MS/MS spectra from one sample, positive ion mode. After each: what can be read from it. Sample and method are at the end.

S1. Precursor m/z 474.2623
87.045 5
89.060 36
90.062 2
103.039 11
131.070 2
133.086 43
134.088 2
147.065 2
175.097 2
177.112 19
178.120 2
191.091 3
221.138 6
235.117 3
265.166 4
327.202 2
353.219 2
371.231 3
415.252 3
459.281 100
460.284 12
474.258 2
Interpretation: By mass alone: 103.039 C4H7O3+, 89.060 C4H9O2+, 87.045 C4H7O2+. RT = 164 s

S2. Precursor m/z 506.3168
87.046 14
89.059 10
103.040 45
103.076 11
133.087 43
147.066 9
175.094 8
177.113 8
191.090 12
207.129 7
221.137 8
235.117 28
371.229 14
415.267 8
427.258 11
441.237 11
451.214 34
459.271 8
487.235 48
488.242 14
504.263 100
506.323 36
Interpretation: Composition C21H48NO12+; not identified further. RT = 164 s

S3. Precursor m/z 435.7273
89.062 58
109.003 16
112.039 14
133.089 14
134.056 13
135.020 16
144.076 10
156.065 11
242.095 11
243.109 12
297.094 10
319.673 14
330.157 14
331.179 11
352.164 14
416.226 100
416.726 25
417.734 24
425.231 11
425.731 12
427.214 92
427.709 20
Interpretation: By mass alone: 144.076 C5H10N3O2+, 112.039 C5H6NO2+. RT = 170 s

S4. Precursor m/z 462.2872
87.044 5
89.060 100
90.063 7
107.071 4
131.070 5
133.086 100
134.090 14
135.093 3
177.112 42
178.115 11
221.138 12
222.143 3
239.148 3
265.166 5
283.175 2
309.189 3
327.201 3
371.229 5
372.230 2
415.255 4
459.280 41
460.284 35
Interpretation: By mass alone: 89.060 C4H9O2+. RT = 161 s

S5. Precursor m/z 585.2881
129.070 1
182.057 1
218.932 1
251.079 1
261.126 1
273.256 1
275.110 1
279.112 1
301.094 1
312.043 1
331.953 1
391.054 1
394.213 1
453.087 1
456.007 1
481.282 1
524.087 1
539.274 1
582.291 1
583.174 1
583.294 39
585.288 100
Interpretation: Ion formula probably C24H50KO13+. This scan alone may not settle the call. RT = 171 s

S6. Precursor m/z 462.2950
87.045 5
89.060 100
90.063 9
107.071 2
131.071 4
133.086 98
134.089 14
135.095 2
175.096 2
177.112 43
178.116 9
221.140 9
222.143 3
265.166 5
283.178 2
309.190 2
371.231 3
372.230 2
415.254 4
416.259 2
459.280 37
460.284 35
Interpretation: By mass alone: 89.060 C4H9O2+. Ranked ion formulas (unconfirmed): C23H45NO6P+ 0.08. RT = 161 s

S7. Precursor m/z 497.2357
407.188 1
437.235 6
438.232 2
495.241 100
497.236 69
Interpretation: Composition C20H42KO11+; not identified further. Another ion of the same compound would help confirm this. Much of the strong signal is not assigned to this ion. RT = 161 s

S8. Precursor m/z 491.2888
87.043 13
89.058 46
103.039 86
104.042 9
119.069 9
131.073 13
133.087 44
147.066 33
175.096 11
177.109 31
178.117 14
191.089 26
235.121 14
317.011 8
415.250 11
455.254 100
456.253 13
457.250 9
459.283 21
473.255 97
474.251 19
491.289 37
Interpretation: Ion formula probably C28H44O5P+. The call may need more than this one scan. RT = 161 s

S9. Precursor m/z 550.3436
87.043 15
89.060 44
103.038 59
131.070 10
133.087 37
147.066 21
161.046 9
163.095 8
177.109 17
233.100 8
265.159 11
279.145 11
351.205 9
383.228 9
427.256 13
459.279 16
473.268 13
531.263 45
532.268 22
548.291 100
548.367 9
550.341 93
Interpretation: Likely formula C23H48O13 ([M+NH4]+, ion C23H52NO13+). RT = 169 s

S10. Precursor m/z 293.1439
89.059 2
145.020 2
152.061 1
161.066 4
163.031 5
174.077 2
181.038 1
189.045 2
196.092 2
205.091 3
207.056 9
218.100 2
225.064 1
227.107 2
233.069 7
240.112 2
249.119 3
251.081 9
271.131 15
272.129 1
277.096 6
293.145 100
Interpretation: Reads as calcium adduct ion (CaC15H25O3+). (p = 0.55). RT = 172 s

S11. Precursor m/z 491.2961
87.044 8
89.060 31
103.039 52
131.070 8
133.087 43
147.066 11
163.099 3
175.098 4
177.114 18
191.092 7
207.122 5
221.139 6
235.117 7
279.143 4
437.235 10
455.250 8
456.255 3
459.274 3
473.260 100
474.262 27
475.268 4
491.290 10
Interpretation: By mass alone: 103.039 C4H7O3+, 89.060 C4H9O2+, 87.044 C4H7O2+. Ranked ion formulas (unconfirmed): C23H43N2O9+ 0.11. RT = 162 s

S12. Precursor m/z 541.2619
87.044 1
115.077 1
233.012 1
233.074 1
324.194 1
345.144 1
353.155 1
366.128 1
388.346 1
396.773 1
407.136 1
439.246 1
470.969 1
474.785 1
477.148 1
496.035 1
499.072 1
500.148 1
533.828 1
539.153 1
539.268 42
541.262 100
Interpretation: Ion formula probably C22H46KO12+. Another ion of the same compound would help confirm this. RT = 166 s

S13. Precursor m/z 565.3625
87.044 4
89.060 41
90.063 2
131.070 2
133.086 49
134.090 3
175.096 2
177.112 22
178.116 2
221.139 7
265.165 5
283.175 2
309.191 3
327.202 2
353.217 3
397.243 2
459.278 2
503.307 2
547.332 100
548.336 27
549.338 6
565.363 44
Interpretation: By mass alone: 89.060 C4H9O2+. RT = 171 s

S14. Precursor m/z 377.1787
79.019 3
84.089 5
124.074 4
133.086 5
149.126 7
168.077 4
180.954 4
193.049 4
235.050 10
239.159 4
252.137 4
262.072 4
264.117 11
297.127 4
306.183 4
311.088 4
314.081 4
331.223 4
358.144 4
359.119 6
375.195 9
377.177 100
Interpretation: Ion formula probably C15H30NaO9+. Another ion of the same compound would help confirm this. RT = 160 s

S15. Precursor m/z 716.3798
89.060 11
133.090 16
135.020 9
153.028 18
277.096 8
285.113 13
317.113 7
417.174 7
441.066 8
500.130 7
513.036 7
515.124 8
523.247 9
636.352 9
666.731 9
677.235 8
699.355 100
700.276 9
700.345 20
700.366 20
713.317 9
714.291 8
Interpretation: Ion formula probably C43H50N5O5+. (p = 0.57). RT = 159 s.
Peak formulas, by exact mass: 277.096 = C17H13N2O2+ | 317.113 = C16H17N2O5+ | 636.352 = C38H46N5O4+ | 699.355 = C43H47N4O5+ | 700.345 = C42H46N5O5+

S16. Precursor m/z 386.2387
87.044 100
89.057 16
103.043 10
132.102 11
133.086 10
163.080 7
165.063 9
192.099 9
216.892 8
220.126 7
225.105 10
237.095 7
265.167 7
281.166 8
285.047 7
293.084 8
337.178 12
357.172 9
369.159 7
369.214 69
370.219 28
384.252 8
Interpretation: Likely formula C16H32O9 ([M+NH4]+, ion C16H36NO9+). This scan alone may not settle the call. (p = 0.92). RT = 168 s.
Peak formulas, by exact mass: 87.044 = C4H7O2+

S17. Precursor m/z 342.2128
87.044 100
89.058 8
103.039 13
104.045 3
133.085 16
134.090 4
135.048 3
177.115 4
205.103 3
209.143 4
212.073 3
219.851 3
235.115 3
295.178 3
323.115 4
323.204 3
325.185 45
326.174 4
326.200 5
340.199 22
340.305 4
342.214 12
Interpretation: Ion formula probably C14H32NO8+. (p = 0.69). RT = 158 s.
Peak formulas, by exact mass: 87.044 = C4H7O2+ | 103.039 = C4H7O3+ | 325.185 = C14H29O8+ | 342.214 = precursor

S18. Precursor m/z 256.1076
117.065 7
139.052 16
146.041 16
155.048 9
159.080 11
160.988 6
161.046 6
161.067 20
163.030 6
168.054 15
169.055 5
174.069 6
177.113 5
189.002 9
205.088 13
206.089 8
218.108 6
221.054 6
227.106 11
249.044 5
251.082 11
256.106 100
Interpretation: By mass alone: 117.065 C4H9N2O2+. RT = 163 s

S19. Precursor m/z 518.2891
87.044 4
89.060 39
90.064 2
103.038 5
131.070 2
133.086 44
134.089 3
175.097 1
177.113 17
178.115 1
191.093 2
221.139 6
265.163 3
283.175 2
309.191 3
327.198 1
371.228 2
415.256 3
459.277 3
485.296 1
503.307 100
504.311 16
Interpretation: By mass alone: 103.038 C4H7O3+, 89.060 C4H9O2+. RT = 168 s

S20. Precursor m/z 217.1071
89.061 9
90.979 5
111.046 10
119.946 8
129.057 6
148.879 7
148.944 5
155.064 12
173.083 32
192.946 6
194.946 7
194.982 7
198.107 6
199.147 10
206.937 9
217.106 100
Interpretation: Composition C10H17O5+; not identified further. This scan alone may not settle the call. RT = 165 s

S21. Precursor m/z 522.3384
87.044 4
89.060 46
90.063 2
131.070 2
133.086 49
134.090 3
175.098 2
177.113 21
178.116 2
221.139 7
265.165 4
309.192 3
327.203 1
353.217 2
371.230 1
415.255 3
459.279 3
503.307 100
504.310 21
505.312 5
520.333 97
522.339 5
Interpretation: By mass alone: 89.060 C4H9O2+. RT = 167 s

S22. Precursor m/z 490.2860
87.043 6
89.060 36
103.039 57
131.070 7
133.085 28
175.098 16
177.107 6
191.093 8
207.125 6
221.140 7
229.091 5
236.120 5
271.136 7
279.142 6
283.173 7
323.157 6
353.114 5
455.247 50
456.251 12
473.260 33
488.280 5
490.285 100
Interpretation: Ion formula probably C20H44NO12+. Another ion of the same compound would help confirm this. (p = 0.61). RT = 160 s.
Peak formulas, by exact mass: 87.043 = C4H7O2+ | 89.060 = C4H9O2+ | 103.039 = C4H7O3+ | 131.070 = C6H11O3+ | 175.098 = C11H13NO+• | 191.093 = C11H13NO2+• | 207.125 = C12H17NO2+• | 221.140 = C13H19NO2+• | 229.091 = C7H17O8+ | 283.173 = C12H27O7+ | 455.247 = C20H39O11+ | 473.260 = C20H41O12+

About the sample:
Sample origin: Homo sapiens
Mass spectrometer: maXis impact HD
Sample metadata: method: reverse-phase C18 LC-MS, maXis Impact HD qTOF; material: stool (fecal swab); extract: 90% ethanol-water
Study: American Gut Phase 1 - Metabolomics
Keywords: human, stool, fecal, metabolome
